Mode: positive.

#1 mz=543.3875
73.0280	19	C3H5O2+
80.0542	4
85.1007	9	C6H13+
87.0436	21	C4H7O2+
89.0592	100
90.0627	7
102.0671	9
105.0693	6	C8H9+
121.0210	4
124.0800	5
133.0853	54
135.8345	4
177.1113	23
180.1179	3
199.1244	5
207.8755	3
221.1378	10
243.1503	4
349.9485	3
Assignment: Tentative composition C30H55O8+. RT = 126 s Energy setting: 35.

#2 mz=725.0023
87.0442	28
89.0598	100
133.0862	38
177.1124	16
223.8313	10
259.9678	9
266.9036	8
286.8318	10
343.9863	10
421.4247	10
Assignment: No confident match or formula. RT = 125 s Energy setting: 35.

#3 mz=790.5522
87.0437	30	C4H7O2+
89.0592	100	C4H9O2+
131.0702	13	C6H11O3+
133.0854	31	C6H13O3+
177.1111	21	C8H17O4+
323.7230	14
402.3979	14
549.3051	16
Assignment: Tentative composition C38H80NO15+. A better scan would help confirm this. RT = 128 s Energy setting: 35.
Ranked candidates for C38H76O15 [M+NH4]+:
  CCCCCCCCCCCC(=O)OCCOCCOCCOCCOCCOCCOCCOCCOCCOCCOCCOCCOCCO 0.39
  not listed 0.61

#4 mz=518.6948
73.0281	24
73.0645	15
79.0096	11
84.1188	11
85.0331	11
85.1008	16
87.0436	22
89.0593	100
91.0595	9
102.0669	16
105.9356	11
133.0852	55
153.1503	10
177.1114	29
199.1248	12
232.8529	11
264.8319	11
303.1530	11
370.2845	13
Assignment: Unknown. RT = 129 s Energy setting: 35.

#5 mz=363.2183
70.0754	15
71.0851	27	C5H11+
73.0280	80	C3H5O2+
85.1007	20	C6H13+
102.9963	18
104.9999	100	C3H5O2S+
128.8698	18
220.9168	15
256.9915	17
300.6714	17
302.2650	15
341.3028	17
357.2175	19
Assignment: Tentative composition C18H35O5S+. A better scan would help confirm this. RT = 126 s Energy setting: 35.
Ranked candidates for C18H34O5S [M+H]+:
  CCCCCCCCCCCCOC(=O)CCS(=O)CCC(=O)O (in silico) 0.12
  not listed 0.88

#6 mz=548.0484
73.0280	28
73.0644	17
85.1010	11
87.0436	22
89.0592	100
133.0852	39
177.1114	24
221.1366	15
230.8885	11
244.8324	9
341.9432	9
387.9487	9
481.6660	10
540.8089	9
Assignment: No annotation. The spectrum may be mixed. RT = 131 s Energy setting: 35.

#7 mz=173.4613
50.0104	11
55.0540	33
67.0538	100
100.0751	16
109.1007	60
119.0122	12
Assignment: Not annotated. The spectrum may be mixed. RT = 131 s Energy setting: 35.

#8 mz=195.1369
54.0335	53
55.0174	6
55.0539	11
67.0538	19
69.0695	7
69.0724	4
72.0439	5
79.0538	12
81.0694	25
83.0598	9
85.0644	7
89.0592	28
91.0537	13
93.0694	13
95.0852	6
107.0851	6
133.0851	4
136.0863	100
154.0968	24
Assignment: C12H19O2+; most likely C12H18O2 as [M+H]+. No structure assigned. Much of the strong signal is not assigned to this ion. The spectrum may be mixed. RT = 130 s Energy setting: 35.

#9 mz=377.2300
99.0797	3	C6H11O+
149.0956	3	C10H13O+
157.0292	3
302.7929	3
359.2176	5	C20H32NaO4+ loss of H2O
377.2293	100	precursor
Assignment: Tentative composition C20H34NaO5+. Another ion of the same compound would help confirm this. RT = 130 s Energy setting: 35.

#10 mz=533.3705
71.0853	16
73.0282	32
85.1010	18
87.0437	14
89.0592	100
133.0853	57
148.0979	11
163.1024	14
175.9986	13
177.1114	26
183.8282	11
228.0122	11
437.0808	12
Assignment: Unassigned. The spectrum may be mixed. RT = 128 s Energy setting: 35.

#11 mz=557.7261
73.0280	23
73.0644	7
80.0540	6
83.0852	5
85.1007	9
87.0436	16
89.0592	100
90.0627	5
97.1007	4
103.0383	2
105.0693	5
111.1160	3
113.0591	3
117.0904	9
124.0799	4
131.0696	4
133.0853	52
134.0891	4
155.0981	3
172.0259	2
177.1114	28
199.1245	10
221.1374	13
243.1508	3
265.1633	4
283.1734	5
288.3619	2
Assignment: Unknown. The spectrum may be mixed. RT = 127 s Energy setting: 35.

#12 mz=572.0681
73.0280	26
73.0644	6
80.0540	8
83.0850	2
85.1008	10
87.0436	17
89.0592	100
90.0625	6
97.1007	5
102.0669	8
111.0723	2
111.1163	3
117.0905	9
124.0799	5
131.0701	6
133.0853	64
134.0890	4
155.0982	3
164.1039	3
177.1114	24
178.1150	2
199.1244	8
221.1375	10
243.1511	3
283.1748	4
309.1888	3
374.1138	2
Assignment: Not annotated. RT = 128 s Energy setting: 35.

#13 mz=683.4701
87.0433	3
89.0592	9
133.0851	7
169.9412	3
260.2712	3
274.2766	3
301.2447	3
312.2166	2
353.1510	5
353.2289	100	C18H34NaO5+
377.0273	3
Assignment: Tentative composition C36H68NaO10+. RT = 130 s Energy setting: 35.

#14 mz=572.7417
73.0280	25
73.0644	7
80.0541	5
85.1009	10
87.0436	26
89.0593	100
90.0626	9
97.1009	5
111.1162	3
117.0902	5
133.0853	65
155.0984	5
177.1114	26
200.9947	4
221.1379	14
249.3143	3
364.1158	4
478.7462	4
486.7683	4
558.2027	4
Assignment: Unknown. The spectrum may be mixed. RT = 129 s Energy setting: 35.

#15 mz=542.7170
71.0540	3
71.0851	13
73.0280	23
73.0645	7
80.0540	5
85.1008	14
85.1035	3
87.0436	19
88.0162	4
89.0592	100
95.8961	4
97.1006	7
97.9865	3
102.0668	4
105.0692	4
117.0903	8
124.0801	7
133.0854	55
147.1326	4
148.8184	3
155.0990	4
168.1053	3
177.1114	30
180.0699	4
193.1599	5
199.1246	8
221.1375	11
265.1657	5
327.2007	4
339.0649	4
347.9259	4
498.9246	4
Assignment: Likely multiply charged ion. Another ion of the same compound would help confirm this. RT = 126 s Energy setting: 35.

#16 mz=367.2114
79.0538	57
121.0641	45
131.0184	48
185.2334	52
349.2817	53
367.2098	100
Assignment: Tentative composition C20H31O6+. A better scan would help confirm this. RT = 129 s Energy setting: 35.

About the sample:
Source: Homo sapiens
MS platform: Obitrap ID-X Tribrid
This injection: method: HILIC, positive ESI, metabolomics; clinical group: deceased body donor; material: tibial bone; time: 2-10 days (fresh, pre-placement); decomposition stage: Fresh
Data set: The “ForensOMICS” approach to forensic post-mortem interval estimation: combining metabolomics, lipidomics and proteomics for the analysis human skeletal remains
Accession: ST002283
